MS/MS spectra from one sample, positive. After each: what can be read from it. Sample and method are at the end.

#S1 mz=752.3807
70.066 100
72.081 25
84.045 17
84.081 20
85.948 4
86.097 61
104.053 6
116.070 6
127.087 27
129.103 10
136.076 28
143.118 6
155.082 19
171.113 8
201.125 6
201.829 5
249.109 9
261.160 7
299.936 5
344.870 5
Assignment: Tentative composition C32H55N7NaO12+. This ion alone may not settle the call. (p = 0.66). RT 3.0 min.
Peak assignments: 70.066 C4H8N+; 72.081 C4H10N+; 84.045 C4H6NO+; 84.081 C5H10N+; 86.097 C5H12N+; 116.070 C5H10NO2+; 127.087 C6H11N2O+; 129.103 C6H13N2O+; 136.076 C8H10NO+; 143.118 C7H15N2O+; 155.082 C7H11N2O2+; 171.113 C8H15N2O2+; 201.125 C12H18NaO+; 249.109 C9H17N2O6+; 261.160 C15H21N2O2+

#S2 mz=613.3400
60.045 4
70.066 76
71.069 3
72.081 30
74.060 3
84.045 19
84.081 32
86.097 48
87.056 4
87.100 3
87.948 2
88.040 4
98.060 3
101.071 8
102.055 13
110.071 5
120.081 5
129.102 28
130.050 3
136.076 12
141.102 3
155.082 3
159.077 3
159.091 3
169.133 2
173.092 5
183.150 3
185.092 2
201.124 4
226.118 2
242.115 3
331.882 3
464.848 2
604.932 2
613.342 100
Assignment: Fragments with one fitting formula: 173.092 C7H13N2O3+, 136.076 C8H10NO+, 129.102 C6H13N2O+, 120.081 C8H10N+, 110.071 C5H8N3+, 102.055 C4H8NO2+, 101.071 C4H9N2O+, 87.056 C3H7N2O+, 86.097 C5H12N+, 84.081 C5H10N+, 84.045 C4H6NO+, 72.081 C4H10N+, 70.066 C4H8N+, 60.045 C2H6NO+. Often a marker: 136.076 (tyrosine immonium), 86.097 (leucine or isoleucine immonium), 84.081 (lysine or pipecolate immonium); isomers are possible. RT 3.0 min.

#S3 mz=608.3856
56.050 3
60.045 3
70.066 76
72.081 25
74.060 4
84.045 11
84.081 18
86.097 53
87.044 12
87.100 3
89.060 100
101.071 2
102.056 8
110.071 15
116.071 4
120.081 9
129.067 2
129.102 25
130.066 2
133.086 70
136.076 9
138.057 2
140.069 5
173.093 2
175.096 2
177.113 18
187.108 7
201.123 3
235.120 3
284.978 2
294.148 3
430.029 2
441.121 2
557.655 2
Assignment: Tentative composition C26H58NO14+. (p = 0.78). RT 3.0 min.
Peak assignments: 87.044 C4H7O2+; 89.060 C4H9O2+; 133.086 C6H13O3+; 177.113 C8H17O4+

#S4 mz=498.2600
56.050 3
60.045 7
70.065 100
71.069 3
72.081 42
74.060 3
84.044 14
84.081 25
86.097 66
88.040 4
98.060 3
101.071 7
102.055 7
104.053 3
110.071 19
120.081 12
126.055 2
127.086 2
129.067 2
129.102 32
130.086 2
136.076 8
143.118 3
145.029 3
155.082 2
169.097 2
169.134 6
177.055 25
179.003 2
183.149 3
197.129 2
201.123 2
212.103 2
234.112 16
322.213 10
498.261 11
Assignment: Tentatively Di-feruloyl-spermidine, COc1cc(C=CC(=O)NCCCCNCCCNC(=O)C=Cc2ccc(O)c(OC)c2)ccc1O or a related isomer (C27H35N3O6, [M+H]+). This scan alone may not settle the call. (p = 0.66). RT 3.1 min.
Peak assignments: 60.045 C2H6NO+; 70.065 C4H8N+; 72.081 C4H10N+; 84.044 C4H6NO+; 84.081 C5H10N+; 86.097 C5H12N+; 88.040 C3H6NO2+; 101.071 C4H9N2O+; 102.055 C4H8NO2+; 110.071 C5H8N3+; 120.081 C8H10N+; 129.102 C6H13N2O+; 136.076 C8H10NO+; 169.134 C9H17N2O+; 177.055 C10H9O3+; 234.112 C13H16NO3+; 322.213 C17H28N3O3+; 498.261 precursor
Structure candidates for C27H35N3O6 [M+H]+, most likely first: Di-feruloyl-spermidine, COc1cc(C=CC(=O)NCCCCNCCCNC(=O)C=Cc2ccc(O)c(OC)c2)ccc1O: 0.26; COc1cc(C=CC(=O)NCCCN(CCCCN)C(=O)C=Cc2ccc(O)c(OC)c2)ccc1O: 0.09; COc1cc(C=CC(=O)NCCCCN(CCCN)C(=O)C=Cc2ccc(O)c(OC)c2)ccc1O: 0.07; other: 0.58

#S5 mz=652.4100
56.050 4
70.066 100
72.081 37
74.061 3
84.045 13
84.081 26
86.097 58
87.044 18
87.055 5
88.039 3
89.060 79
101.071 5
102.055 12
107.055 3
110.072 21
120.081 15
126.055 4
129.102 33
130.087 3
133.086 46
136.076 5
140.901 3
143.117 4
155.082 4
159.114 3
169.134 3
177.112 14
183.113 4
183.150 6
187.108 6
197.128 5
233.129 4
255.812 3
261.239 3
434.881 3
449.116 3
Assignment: Tentative composition C28H62NO15+. This ion alone may not settle the call. (p = 0.66). RT 3.1 min.
Peak assignments: 87.044 C4H7O2+; 89.060 C4H9O2+; 133.086 C6H13O3+; 177.112 C8H17O4+

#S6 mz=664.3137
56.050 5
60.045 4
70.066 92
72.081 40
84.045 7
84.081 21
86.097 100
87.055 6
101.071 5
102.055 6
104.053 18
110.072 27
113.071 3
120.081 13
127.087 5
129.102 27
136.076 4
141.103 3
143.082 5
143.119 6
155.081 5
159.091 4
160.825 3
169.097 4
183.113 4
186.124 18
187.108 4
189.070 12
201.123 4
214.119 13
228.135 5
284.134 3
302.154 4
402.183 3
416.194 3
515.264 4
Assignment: Likely formula C27H49N7O8S2 ([M+H]+, ion C27H50N7O8S2+). Likely class: Carboxylic acids and derivatives. (p = 0.87). RT 3.1 min.
Peak assignments: 56.050 C3H6N+; 70.066 C4H8N+; 72.081 C4H10N+; 84.045 C4H6NO+; 84.081 C5H10N+; 86.097 C5H12N+; 87.055 C3H7N2O+; 101.071 C4H9N2O+; 102.055 C4H8NO2+; 104.053 C4H10NS+; 110.072 C5H8N3+; 120.081 C8H10N+; 127.087 C6H11N2O+; 129.102 C6H13N2O+; 143.082 C6H11N2O2+; 143.119 C7H15N2O+; 155.081 C7H11N2O2+; 186.124 C8H16N3O2+; 201.123 C9H17N2O3+; 214.119 C9H16N3O3+; 228.135 C10H18N3O3+
Structure candidates for C27H49N7O8S2 [M+H]+, most likely first: CCC(C)C(NC(=O)CNC(=O)C(N)CCSC)C(=O)NC(CC(N)=O)C(=O)NC(C(=O)NC(CCSC)C(=O)O)C(C)C (in silico): 0.12; other: 0.88

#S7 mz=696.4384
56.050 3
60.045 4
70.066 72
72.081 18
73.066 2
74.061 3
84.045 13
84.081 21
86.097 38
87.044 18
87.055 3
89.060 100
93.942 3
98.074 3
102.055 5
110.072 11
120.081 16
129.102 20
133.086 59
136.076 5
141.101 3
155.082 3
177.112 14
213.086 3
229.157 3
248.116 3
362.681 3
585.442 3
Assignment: Tentative composition C30H66NO16+. (p = 0.67). RT 3.2 min.
Peak assignments: 87.044 C4H7O2+; 89.060 C4H9O2+; 133.086 C6H13O3+; 177.112 C8H17O4+

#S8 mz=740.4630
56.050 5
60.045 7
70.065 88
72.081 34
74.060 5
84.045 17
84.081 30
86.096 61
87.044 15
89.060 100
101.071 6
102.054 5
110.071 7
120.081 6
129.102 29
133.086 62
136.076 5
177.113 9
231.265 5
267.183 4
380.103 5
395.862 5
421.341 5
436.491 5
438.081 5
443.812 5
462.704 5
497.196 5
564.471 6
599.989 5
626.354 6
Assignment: Tentative composition C32H70NO17+. This scan alone may not settle the call. (p = 0.78). RT 3.3 min.
Peak assignments: 87.044 C4H7O2+; 89.060 C4H9O2+; 133.086 C6H13O3+; 177.113 C8H17O4+; 380.103 C10H22NO14+

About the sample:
Source: Mus musculus
MS platform: Q Exactive
This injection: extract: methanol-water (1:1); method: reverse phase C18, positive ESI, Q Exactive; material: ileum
Project: ABX 3D Mouse Plates 1-16
MassIVE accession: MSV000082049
